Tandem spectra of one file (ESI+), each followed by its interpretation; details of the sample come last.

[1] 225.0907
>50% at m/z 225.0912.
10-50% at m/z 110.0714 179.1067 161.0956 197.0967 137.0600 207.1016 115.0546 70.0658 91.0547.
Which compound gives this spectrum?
Neutral losses: CO to 197.0967. Fragments with one fitting formula: 137.0600 C8H9O2+, 115.0546 C9H7+, 110.0714 C5H8N3+, 91.0547 C7H7+. Commonly read as 110.0714 (histidine immonium), 91.0547 (benzyl or tropylium), though other structures fit. No formula scored well. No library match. Retention 198 s.

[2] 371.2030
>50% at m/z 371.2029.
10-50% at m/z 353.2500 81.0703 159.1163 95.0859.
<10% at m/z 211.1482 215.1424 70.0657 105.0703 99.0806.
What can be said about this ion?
Fragments with one fitting formula: 105.0703 C8H9+, 99.0806 C6H11O+, 95.0859 C7H11+, 81.0703 C6H9+, 70.0657 C4H8N+. Commonly read as 70.0657 (proline immonium), though other structures fit. No formula scored well. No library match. Retention 199 s.

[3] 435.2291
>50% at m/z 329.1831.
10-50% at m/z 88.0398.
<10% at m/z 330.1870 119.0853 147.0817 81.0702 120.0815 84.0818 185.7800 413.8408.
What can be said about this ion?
Fragments with one fitting formula: 120.0815 C8H10N+, 88.0398 C3H6NO2+, 81.0702 C6H9+. No formula scored well. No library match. Retention 202 s.

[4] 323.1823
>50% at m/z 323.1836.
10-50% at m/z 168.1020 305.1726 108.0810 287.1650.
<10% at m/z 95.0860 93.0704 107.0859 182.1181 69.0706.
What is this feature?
Neutral losses: H2O to 305.1726. Fragments with one fitting formula: 108.0810 C7H10N+, 107.0859 C8H11+, 95.0860 C7H11+, 93.0704 C7H9+. No formula scored well. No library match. Retention 202 s.

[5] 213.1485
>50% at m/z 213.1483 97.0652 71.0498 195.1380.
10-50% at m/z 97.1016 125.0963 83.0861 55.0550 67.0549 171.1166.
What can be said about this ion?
Neutral losses: H2O to 195.1380. Fragments with one fitting formula: 125.0963 C8H13O+, 97.1016 C7H13+, 97.0652 C6H9O+, 83.0861 C6H11+, 71.0498 C4H7O+, 67.0549 C5H7+. No formula scored well. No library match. Retention 206 s.

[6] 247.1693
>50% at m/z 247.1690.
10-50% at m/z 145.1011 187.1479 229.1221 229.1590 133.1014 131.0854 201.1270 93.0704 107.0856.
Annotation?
Neutral losses: H2O to 229.1590, C2H6O to 201.1270, C2H4O2 to 187.1479. Fragments with one fitting formula: 145.1011 C11H13+, 133.1014 C10H13+, 131.0854 C10H11+, 107.0856 C8H11+, 93.0704 C7H9+. No formula scored well. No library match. Retention 207 s.

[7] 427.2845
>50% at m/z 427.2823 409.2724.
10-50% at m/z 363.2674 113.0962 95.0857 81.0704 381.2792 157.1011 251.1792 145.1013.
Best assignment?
Neutral losses: CH2O2 to 381.2792. Fragments with one fitting formula: 157.1011 C12H13+, 145.1013 C11H13+, 113.0962 C7H13O+, 95.0857 C7H11+, 81.0704 C6H9+. No formula scored well. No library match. Retention 208 s.

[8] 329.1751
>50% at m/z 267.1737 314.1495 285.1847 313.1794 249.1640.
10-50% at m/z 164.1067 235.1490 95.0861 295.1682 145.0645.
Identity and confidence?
Best ion formula, uncertain: C20H25O4+. (p = 0.80). Retention 209 s.
Fragment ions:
95.0861 = C7H11+
145.0645 = C10H9O+
235.1490 = C18H19+ (loss of C2H6O4)
249.1640 = C19H21+ (loss of CH4O4)
285.1847 = C19H25O2+ (loss of CO2)

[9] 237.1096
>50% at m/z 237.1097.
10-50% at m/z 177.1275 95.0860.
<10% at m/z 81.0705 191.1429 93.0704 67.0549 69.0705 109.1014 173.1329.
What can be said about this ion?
Best ion formula, uncertain: C11H18NaO4+. (p = 0.52). Retention 212 s.
Fragment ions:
67.0549 = C5H7+
69.0705 = C5H9+
81.0705 = C6H9+
93.0704 = C7H9+
95.0860 = C7H11+
109.1014 = C8H13+
237.1097 = C11H18NaO4+ (precursor)

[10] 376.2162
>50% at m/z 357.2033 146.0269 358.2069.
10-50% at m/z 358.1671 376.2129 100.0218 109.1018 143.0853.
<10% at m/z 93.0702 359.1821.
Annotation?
The ion is C20H32NaO5+. What was isolated is the M+1 isotope of that ion. Retention 214 s.

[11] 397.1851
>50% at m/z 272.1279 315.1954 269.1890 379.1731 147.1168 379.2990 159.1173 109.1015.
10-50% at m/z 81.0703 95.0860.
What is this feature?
Fragments with one fitting formula: 159.1173 C12H15+, 147.1168 C11H15+, 109.1015 C8H13+, 95.0860 C7H11+, 81.0703 C6H9+. No formula scored well. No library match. Retention 216 s.

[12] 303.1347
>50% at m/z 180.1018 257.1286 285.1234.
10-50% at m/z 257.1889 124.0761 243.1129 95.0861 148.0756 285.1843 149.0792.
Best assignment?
Best ion formula, uncertain: C16H19N2O4+. This scan alone may not settle the call. (p = 0.79). Retention 216 s.
Fragment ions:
95.0861 = C7H11+
124.0761 = C7H10NO+
148.0756 = C9H10NO+
180.1018 = C10H14NO2+
243.1129 = C14H15N2O2+ (loss of C2H4O2)
257.1286 = C15H17N2O2+ (loss of CH2O2)
285.1234 = C16H17N2O3+ (loss of H2O)

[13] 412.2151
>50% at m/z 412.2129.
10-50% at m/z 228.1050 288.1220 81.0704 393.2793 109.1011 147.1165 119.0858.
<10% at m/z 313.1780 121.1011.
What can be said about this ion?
Fragments with one fitting formula: 121.1011 C9H13+, 119.0858 C9H11+, 109.1011 C8H13+, 81.0704 C6H9+. No formula scored well. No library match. Retention 219 s.

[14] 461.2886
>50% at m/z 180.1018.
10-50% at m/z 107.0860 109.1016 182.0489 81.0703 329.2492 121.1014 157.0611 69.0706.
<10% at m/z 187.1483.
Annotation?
The ion is C27H41O6+. This scan alone may not settle the call. Much of the strong signal is not assigned to this ion. Retention 222 s.

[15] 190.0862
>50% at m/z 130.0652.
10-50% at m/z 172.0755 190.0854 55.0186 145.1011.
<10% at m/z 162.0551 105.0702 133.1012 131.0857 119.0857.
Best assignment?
Likely Indole-3-propionic acid, O=C(O)CCc1c[nH]c2ccccc12 (C11H11NO2, [M+H]+). (p = 0.80). Retention 224 s.
Structure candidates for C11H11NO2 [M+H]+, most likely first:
Indole-3-propionic acid, O=C(O)CCc1c[nH]c2ccccc12 (80%)
none of these (20%)
Fragment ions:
55.0186 = C3H3O+
105.0702 = C8H9+ (loss of C3H3NO2)
119.0857 = C9H11+ (loss of C2HNO2)
130.0652 = C9H8N+ indolylmethyl (quinolinium)
131.0857 = C10H11+ (loss of CHNO2)
162.0551 = C9H8NO2+ (loss of C2H4)
172.0755 = C11H10NO+ (loss of H2O)
190.0854 = C11H12NO2+ (precursor)

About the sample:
Source: Rattus norvegicus
MS platform: Q Exactive
Preparation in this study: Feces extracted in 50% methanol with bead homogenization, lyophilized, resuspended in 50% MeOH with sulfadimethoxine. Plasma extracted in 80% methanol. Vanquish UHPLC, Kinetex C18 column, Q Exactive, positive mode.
This injection: extract: methanol-water methanol-water (1:1); treatment: control diet; strain: Sprague Dawley; method: C18 reverse phase, positive mode, Q Exactive; material: feces; latitude and longitude as deposited: 42.06 N, 87.67 W; time: time point 2
Data set: ONR Primary - Stool and Plasma
